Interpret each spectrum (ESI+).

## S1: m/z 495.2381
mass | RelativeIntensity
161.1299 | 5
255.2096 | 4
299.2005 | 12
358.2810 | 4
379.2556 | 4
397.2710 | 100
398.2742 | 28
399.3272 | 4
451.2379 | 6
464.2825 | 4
Likely Ursodeoxycholic acid 3-sulfate, CC(CCC(=O)O)C1CCC2C3C(O)CC4CC(OS(=O)(=O)O)CCC4(C)C3CCC12C or a close isomer (C24H40O7S, [M+Na]+). Eluted at 297 s.
Possible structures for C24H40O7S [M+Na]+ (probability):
0.10 CC(CCC(=O)O)C1CCC2C3CCC4CC(OS(=O)(=O)O)CCC4(C)C3CC(O)C12C
0.05 deoxycholic acid 12-sulfate, CC(CCC(=O)O)C1CCC2C3CCC4CC(O)CCC4(C)C3CC(OS(=O)(=O)O)C12C
0.04 Ursodeoxycholic acid 3-sulfate, CC(CCC(=O)O)C1CCC2C3C(O)CC4CC(OS(=O)(=O)O)CCC4(C)C3CCC12C
0.81 other
Peak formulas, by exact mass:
397.2710 C24H38NaO3+ loss of H2O4S

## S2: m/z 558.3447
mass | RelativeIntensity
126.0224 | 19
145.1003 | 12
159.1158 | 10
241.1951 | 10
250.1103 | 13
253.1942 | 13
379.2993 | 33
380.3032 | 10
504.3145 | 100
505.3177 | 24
Ion C29H52NO7S+, likely [M+H]+ of C29H51NO7S; structure open. Eluted at 303 s.
Possible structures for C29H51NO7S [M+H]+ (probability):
0.44 CC(CCCC(C)C1CCC2C3C(O)CC4CC(O)CCC4(C)C3CC(O)C12C)C(=O)NCCS(=O)(=O)O
0.56 other
Peak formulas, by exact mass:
504.3145 C29H46NO4S+ loss of 3 H2O
379.2993 C27H39O+
250.1103 C10H20NO4S+
241.1951 C18H25+
126.0224 C2H8NO3S+

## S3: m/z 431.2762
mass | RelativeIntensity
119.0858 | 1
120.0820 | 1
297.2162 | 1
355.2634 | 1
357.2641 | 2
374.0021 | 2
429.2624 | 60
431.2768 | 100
Best ion formula, uncertain: C24H40NaO5+. Another ion of the same compound would help confirm this. Eluted at 310 s.

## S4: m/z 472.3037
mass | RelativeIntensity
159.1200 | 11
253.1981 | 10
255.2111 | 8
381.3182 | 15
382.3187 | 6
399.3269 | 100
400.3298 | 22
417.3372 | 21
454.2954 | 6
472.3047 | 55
The ion is C26H43NNaO5+. Another ion of the same compound would help confirm this. Much of the strong signal is not assigned to this ion. Eluted at 318 s.

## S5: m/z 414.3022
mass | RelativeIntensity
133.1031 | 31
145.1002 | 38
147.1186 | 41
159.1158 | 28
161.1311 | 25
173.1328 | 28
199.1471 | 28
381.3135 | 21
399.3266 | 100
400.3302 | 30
The ion is C26H40NO3+. May be an in-source fragment. Much of the strong signal is not assigned to this ion. Eluted at 318 s.

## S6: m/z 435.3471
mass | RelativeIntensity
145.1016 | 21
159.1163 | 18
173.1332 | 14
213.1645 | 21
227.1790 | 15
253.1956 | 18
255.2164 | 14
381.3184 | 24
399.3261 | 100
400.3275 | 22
Likely Latimerol, CC(CCCC(CO)CO)C1CCC2C3C(O)CC4CC(O)CCC4(C)C3CC(O)C12C or a close isomer (C27H48O5, [M+H-H2O]+). Eluted at 320 s.
Peak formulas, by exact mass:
399.3261 C27H43O2+ loss of 2 H2O
227.1790 C17H23+
213.1645 C16H21+
173.1332 C13H17+
159.1163 C12H15+
145.1016 C11H13+

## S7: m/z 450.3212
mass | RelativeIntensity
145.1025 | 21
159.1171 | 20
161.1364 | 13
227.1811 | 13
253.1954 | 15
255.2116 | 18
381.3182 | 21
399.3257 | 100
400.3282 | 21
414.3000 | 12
The ion is C26H44NO5+. Much of the strong signal is not assigned to this ion. Eluted at 320 s.

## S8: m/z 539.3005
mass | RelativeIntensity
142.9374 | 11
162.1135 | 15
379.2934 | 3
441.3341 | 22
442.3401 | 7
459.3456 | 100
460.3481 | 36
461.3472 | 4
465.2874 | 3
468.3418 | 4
Ion C27H48NaO7S+, likely [M+Na]+ of C27H48O7S; structure open. Another ion of the same compound would help confirm this. Eluted at 328 s.
Peak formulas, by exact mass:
459.3456 C27H48NaO4+ loss of SO3
441.3341 C27H46NaO3+ loss of H2O4S

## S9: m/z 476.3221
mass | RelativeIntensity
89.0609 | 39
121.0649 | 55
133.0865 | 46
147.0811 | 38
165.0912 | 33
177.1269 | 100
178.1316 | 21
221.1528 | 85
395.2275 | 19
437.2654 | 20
Ion C24H46NO8+, likely [M+NH4]+ of C24H42O8; structure open. This scan alone may not settle the call. Eluted at 332 s.
Possible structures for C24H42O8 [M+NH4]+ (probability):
0.15 CC(C)(C)c1ccc(OCCOCCOCCOCCOCCOCCOCCO)cc1 (in silico)
0.85 other
Peak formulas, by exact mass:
177.1269 C12H17O+
165.0912 C10H13O2+
147.0811 C10H11O+
133.0865 C6H13O3+
121.0649 C8H9O+

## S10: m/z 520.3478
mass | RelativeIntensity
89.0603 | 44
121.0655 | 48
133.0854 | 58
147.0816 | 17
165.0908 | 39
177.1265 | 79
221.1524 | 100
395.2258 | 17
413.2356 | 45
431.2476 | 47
Best ion formula, uncertain: C26H50NO9+. This scan alone may not settle the call. Eluted at 332 s.

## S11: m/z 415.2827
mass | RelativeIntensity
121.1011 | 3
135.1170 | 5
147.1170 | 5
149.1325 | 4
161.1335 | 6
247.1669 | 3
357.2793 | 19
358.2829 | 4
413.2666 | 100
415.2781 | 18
The ion is C24H40NaO4+. Eluted at 336 s.

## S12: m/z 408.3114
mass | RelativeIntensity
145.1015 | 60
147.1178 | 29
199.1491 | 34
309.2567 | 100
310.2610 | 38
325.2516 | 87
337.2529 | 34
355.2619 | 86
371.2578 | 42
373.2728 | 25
The ion is C24H42NO4+. Eluted at 341 s.

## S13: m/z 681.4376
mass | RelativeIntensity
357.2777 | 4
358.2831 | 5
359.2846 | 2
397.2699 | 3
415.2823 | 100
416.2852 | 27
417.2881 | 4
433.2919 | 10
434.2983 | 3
No annotation. Eluted at 352 s.

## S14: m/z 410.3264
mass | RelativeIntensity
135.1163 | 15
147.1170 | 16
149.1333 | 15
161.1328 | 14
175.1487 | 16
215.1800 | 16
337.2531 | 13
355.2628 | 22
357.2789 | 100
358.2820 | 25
Likely Deoxycholic acid, CC(CCC(=O)O)C1CCC2C3CCC4CC(O)CCC4(C)C3CC(O)C12C or a close isomer (C24H40O4, [M+NH4]+). Eluted at 360 s.
Possible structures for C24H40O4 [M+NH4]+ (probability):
0.29 Deoxycholic acid, CC(CCC(=O)O)C1CCC2C3CCC4CC(O)CCC4(C)C3CC(O)C12C
0.12 Hyodeoxycholic acid, CC(CCC(=O)O)C1CCC2C3CC(O)C4CC(O)CCC4(C)C3CCC12C
0.08 ChenoDeoxyCholic acid, CC(CCC(=O)O)C1CCC2C3C(O)CC4CC(O)CCC4(C)C3CCC12C
0.07 3beta,4beta-Dihydroxy-5beta-cholan-24-oic acid, CC(CCC(=O)O)C1CCC2C3CCC4C(O)C(O)CCC4(C)C3CCC12C
0.05 CC(CCC(=O)O)C1CCC2C3CCC4CCC(O)C(O)C4(C)C3CCC12C
0.39 other
Peak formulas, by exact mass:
357.2789 C24H37O2+ loss of 2 H2O + NH3
215.1800 C16H23+
175.1487 C13H19+
161.1328 C12H17+
149.1333 C11H17+
147.1170 C11H15+
135.1163 C10H15+

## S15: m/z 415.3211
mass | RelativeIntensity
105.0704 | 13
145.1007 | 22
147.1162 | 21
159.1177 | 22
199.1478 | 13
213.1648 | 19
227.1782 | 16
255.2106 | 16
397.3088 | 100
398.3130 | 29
The ion is C27H43O3+. Eluted at 363 s.

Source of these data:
Source: Homo sapiens
Instrument: maXis
Preparation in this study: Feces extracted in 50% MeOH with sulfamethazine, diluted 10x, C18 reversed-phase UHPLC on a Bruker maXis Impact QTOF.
Sample metadata: treatment: with buffer; material: feces; method: C18 RP-UHPLC, Bruker maXis Impact; clinical group: HIV infection with opioid and methamphetamine addiction; extract: 50% methanol
Project: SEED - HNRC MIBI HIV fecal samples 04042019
